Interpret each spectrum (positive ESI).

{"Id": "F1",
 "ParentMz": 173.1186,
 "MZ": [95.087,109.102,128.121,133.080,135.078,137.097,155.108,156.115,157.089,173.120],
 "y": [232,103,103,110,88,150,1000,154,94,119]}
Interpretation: Tentative composition C9H17O3+. A better scan would help confirm this. Retention 225 s.

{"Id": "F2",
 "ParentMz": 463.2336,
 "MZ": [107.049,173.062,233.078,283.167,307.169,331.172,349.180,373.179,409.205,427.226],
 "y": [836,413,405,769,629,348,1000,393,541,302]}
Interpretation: Tentative composition C25H35O8+. A better scan would help confirm this. Retention 225 s.

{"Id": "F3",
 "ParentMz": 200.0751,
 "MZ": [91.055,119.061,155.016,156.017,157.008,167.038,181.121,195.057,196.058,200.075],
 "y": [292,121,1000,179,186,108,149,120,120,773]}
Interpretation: Precursor loses C2H7N to 155.016. Formula: undetermined. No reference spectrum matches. Retention 227 s.

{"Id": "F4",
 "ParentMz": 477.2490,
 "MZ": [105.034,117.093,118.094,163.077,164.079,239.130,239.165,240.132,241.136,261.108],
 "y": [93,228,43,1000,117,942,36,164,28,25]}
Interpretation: Tentative composition C26H37O8+. This ion alone may not settle the call. Retention 247 s.

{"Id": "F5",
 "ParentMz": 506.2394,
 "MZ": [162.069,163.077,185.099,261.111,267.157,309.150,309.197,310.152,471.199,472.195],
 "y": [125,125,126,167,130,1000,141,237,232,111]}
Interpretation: Precursor loses H2O + NH3 to 471.199. Formula: undetermined. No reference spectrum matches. Retention 239 s.

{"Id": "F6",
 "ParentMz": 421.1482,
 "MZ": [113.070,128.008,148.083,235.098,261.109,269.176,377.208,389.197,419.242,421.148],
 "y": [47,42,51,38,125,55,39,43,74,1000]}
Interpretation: Formula: undetermined. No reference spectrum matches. Retention 239 s.

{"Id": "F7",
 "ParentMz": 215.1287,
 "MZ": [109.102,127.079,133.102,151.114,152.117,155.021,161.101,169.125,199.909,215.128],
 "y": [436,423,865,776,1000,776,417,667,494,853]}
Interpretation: Tentative composition C11H19O4+. A better scan would help confirm this. Much of the strong signal is not assigned to this ion. Retention 228 s.

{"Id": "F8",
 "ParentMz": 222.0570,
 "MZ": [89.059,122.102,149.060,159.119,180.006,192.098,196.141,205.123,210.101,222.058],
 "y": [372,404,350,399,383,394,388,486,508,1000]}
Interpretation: Formula: undetermined. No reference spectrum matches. Retention 226 s.

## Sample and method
Source: Homo sapiens
Mass spectrometer: maXis
Study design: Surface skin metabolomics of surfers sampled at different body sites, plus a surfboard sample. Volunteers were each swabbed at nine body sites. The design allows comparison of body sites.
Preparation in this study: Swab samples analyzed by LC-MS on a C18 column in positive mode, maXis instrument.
Material: skin swab, hand
Method: C18 column, positive mode, maXis
Dataset: Surferbiome London
Repository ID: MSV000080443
